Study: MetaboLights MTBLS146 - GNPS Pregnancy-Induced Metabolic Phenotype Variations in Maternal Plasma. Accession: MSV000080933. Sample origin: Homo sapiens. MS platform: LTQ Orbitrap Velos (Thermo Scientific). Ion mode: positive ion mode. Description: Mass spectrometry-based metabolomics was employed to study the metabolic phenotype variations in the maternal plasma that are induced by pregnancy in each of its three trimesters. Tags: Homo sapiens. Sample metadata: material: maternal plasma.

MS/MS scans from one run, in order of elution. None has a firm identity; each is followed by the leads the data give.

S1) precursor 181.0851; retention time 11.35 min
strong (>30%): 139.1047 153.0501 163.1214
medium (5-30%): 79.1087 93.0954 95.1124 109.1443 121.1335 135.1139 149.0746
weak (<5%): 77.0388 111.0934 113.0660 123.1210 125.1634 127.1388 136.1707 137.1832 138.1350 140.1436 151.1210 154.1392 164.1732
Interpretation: Tentative composition C10H13O3+. This scan alone may not settle the call. Some main peaks are unassigned, so the spectrum may be mixed.

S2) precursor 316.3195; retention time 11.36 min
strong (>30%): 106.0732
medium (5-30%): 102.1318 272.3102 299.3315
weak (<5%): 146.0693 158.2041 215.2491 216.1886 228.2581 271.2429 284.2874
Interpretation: Tentative composition C19H42NO2+. This scan alone may not settle the call. Some main peaks are unassigned, so the spectrum may be mixed.

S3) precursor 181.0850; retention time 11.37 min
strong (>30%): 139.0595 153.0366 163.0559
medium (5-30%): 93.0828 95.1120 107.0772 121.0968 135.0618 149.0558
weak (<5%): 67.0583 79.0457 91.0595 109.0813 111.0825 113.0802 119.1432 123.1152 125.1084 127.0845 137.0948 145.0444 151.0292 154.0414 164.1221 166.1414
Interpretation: Tentative composition C10H13O3+. This scan alone may not settle the call. Some main peaks are unassigned, so the spectrum may be mixed.

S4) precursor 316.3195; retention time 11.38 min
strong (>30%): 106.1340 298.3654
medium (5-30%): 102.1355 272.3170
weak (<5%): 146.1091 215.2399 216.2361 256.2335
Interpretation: Tentative composition C19H42NO2+. This scan alone may not settle the call. Some main peaks are unassigned, so the spectrum may be mixed.

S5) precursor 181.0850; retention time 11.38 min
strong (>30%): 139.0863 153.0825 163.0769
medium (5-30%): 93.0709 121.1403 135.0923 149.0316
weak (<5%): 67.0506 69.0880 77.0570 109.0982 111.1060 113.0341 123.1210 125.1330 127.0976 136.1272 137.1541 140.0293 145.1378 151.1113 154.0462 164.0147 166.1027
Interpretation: Tentative composition C10H13O3+. This scan alone may not settle the call. Some main peaks are unassigned, so the spectrum may be mixed.

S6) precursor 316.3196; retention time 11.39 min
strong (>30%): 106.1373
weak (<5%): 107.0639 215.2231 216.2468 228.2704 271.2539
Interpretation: Tentative composition C19H42NO2+. This scan alone may not settle the call. Some main peaks are unassigned, so the spectrum may be mixed.

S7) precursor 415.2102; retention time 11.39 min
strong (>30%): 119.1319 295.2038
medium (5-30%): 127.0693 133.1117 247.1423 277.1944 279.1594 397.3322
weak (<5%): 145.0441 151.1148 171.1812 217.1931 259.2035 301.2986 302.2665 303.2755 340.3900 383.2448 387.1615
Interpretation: Tentative composition C24H31O6+. This scan alone may not settle the call. Some main peaks are unassigned, so the spectrum may be mixed.

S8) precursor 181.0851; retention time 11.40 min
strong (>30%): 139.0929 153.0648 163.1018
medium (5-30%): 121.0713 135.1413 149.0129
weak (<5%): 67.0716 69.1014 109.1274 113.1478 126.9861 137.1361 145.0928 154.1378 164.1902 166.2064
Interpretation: Tentative composition C10H13O3+. This scan alone may not settle the call. Some main peaks are unassigned, so the spectrum may be mixed.

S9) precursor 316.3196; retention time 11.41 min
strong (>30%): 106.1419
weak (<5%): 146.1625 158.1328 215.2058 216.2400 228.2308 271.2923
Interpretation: Tentative composition C19H42NO2+. This scan alone may not settle the call. Some main peaks are unassigned, so the spectrum may be mixed.

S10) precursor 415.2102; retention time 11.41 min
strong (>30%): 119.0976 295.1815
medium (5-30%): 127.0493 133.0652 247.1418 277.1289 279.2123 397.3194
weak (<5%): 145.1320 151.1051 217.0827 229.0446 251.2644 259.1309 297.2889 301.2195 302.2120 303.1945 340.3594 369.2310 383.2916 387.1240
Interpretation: Tentative composition C24H31O6+. This scan alone may not settle the call. Some main peaks are unassigned, so the spectrum may be mixed.

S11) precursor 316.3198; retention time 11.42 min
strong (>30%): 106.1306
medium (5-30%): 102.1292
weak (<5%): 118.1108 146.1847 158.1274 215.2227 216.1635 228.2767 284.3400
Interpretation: Tentative composition C19H42NO2+. This scan alone may not settle the call. Some main peaks are unassigned, so the spectrum may be mixed.

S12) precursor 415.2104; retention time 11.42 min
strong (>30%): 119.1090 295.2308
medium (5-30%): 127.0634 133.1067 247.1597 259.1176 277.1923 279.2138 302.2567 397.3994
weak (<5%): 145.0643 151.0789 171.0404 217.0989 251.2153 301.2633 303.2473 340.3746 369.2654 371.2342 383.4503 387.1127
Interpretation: Tentative composition C24H31O6+. This scan alone may not settle the call. Some main peaks are unassigned, so the spectrum may be mixed.

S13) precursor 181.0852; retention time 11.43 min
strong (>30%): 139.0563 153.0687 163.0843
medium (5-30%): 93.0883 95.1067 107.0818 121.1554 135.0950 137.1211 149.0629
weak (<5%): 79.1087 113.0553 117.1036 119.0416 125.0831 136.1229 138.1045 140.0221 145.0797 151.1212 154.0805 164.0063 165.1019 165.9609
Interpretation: Tentative composition C10H13O3+. This scan alone may not settle the call. Some main peaks are unassigned, so the spectrum may be mixed.

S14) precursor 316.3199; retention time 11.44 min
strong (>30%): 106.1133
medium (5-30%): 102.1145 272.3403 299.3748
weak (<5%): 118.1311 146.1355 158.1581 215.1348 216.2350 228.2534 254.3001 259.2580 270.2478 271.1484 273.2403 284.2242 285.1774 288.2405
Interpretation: Tentative composition C19H42NO2+. This scan alone may not settle the call. Some main peaks are unassigned, so the spectrum may be mixed.

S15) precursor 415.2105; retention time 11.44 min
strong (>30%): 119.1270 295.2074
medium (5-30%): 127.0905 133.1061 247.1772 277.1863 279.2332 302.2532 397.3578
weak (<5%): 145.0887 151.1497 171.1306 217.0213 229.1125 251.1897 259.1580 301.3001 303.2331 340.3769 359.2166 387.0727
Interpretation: Tentative composition C24H31O6+. This scan alone may not settle the call. Some main peaks are unassigned, so the spectrum may be mixed.
